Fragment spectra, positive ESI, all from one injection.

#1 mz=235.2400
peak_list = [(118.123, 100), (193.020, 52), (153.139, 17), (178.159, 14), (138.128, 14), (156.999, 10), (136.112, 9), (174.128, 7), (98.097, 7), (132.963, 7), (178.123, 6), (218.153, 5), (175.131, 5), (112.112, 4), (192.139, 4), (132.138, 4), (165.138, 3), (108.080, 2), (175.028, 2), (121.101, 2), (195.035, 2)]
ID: The ion at 118.123 would be the monomer if this is a proton-bound dimer. Fragments with one fitting formula: 118.123 C6H16NO+. No confident formula. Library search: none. RT = 4609 s

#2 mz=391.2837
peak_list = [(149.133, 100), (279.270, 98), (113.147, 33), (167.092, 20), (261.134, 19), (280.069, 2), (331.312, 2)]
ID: Tentative composition C24H39O4+. Confidence 0.74. RT = 4631 s.
Possible structures for C24H38O4 [M+H]+ (probability): CC(C)COC1CC2CC(C(=O)OCOCC34CC5CC(CC(C5)C3)C4)C1C2, p=0.12; something else, p=0.88
Peak assignments: 279.270 C19H35O+; 149.133 C11H17+

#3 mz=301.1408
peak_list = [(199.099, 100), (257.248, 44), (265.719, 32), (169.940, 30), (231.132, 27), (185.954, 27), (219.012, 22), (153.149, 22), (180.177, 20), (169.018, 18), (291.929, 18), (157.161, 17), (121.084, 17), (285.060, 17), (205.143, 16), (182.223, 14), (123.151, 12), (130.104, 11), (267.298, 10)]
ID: Tentative composition C16H22NaO4+. This scan alone may not settle the call. RT = 4624 s

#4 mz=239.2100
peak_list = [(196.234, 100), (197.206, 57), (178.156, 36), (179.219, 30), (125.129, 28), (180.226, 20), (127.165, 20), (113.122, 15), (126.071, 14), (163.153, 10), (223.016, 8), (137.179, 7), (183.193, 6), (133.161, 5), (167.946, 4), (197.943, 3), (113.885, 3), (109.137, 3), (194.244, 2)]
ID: The ion is C14H27N2O+. This scan alone may not settle the call. Much of the strong signal is not assigned to this ion. RT = 4623 s

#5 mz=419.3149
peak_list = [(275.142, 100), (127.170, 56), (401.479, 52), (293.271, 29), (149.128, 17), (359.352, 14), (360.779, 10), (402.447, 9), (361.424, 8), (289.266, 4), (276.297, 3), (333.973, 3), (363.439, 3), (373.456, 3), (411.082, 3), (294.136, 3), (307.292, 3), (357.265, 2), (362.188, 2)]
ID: Tentative composition C26H43O4+. This scan alone may not settle the call. Much of the strong signal is not assigned to this ion. RT = 4619 s

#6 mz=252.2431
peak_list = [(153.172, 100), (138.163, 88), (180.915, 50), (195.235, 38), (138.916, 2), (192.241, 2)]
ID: The ion is C15H30N3+. This scan alone may not settle the call. Much of the strong signal is not assigned to this ion. RT = 4601 s

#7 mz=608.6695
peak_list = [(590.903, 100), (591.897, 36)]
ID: Tentative composition C41H86NO+. This scan alone may not settle the call. RT = 4643 s

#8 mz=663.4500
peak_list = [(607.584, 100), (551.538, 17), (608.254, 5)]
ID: The ion is C42H64O4P+. This scan alone may not settle the call. Much of the strong signal is not assigned to this ion. RT = 4646 s

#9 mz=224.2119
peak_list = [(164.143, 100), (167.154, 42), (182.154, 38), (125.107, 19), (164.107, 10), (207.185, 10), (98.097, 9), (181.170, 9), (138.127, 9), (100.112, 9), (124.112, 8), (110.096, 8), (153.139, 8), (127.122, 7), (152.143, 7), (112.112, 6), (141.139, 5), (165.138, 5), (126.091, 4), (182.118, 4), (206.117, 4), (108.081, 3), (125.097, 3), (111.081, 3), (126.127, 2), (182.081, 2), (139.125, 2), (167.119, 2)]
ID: Likely formula C13H25N3 ([M+H]+, ion C13H26N3+). Confidence 0.87. RT = 4607 s.
Possible structures for C13H25N3 [M+H]+ (probability): CC(C)C1N2CC3(C)CN1CC(C)(C2)C3N, p=0.11; something else, p=0.89
Peak assignments: 207.185 C13H23N2+; 181.170 C11H21N2+; 167.154 C10H19N2+; 165.138 C10H17N2+; 164.143 C11H18N+; 153.139 C9H17N2+; 152.143 C10H18N+; 141.139 C8H17N2+; 138.127 C9H16N+; 127.122 C7H15N2+; 125.107 C7H13N2+; 124.112 C8H14N+; 112.112 C7H14N+; 110.096 C7H12N+; 100.112 C6H14N+; 98.097 C6H12N+

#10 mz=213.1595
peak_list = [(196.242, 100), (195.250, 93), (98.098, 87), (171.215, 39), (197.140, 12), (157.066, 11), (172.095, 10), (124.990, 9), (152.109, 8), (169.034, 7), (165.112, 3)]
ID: The ion is C11H21N2O2+. This scan alone may not settle the call. Much of the strong signal is not assigned to this ion. RT = 4584 s

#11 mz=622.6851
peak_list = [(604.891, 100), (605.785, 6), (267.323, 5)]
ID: Tentative composition C42H88NO+. This scan alone may not settle the call. RT = 4594 s

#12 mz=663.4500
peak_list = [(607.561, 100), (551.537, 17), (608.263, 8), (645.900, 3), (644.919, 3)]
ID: The ion is C42H64O4P+. This scan alone may not settle the call. Much of the strong signal is not assigned to this ion. RT = 4578 s

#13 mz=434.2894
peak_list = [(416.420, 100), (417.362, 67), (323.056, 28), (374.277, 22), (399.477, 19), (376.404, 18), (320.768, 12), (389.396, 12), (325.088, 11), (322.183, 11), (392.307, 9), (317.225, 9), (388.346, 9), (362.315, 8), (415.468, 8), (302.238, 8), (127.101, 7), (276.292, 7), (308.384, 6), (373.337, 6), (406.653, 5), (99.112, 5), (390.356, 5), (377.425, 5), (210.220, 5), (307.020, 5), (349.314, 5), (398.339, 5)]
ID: Tentative composition C25H40NO5+. Much of the strong signal is not assigned to this ion. RT = 4621 s

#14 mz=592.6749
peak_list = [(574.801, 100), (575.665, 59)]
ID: Tentative composition C41H86N+. This scan alone may not settle the call. RT = 4617 s

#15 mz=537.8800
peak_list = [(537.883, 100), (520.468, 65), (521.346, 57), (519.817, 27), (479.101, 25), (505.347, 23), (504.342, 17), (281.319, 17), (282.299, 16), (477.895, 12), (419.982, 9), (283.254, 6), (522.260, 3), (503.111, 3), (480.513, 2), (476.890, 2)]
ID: Reads as inorganic or metal-containing ion. This scan alone may not settle the call. Confidence 0.78. RT = 4636 s

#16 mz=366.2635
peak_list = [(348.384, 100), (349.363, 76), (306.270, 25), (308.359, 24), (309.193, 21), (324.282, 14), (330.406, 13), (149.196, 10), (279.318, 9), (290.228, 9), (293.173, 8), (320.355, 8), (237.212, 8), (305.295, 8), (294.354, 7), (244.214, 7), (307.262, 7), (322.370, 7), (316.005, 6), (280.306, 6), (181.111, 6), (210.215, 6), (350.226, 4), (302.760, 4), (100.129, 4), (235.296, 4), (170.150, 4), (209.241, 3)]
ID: Tentative composition C21H36NO4+. This scan alone may not settle the call. Much of the strong signal is not assigned to this ion. RT = 4570 s

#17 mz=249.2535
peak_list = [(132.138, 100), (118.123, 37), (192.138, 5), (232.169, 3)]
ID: Fragments with one fitting formula: 132.138 C7H18NO+, 118.123 C6H16NO+. No confident formula. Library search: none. RT = 4602 s

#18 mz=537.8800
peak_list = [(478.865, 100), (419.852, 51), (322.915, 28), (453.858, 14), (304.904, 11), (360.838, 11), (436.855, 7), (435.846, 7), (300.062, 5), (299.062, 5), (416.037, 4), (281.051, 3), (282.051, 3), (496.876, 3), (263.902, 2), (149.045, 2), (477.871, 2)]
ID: Reads as inorganic or metal-containing ion. Confidence 0.80. RT = 4572 s

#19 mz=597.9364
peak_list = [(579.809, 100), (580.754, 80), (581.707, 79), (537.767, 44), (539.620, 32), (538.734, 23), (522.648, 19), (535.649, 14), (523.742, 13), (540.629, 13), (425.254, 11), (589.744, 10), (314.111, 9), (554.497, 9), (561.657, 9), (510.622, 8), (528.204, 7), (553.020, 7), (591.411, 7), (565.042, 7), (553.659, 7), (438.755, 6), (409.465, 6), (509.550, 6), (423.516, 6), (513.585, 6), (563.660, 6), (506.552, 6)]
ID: Reads as inorganic or metal-containing ion. Confidence 0.65. RT = 4599 s

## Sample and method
Sample origin: Homo sapiens
Mass spectrometer: LTQ Orbitrap Velos
Preparation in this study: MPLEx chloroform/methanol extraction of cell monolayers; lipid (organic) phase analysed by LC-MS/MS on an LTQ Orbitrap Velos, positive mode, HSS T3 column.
Time: 36 h
Material: primary human airway epithelial cells
Method: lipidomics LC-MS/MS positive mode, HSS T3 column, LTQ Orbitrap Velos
Treatment: mock infection
Project: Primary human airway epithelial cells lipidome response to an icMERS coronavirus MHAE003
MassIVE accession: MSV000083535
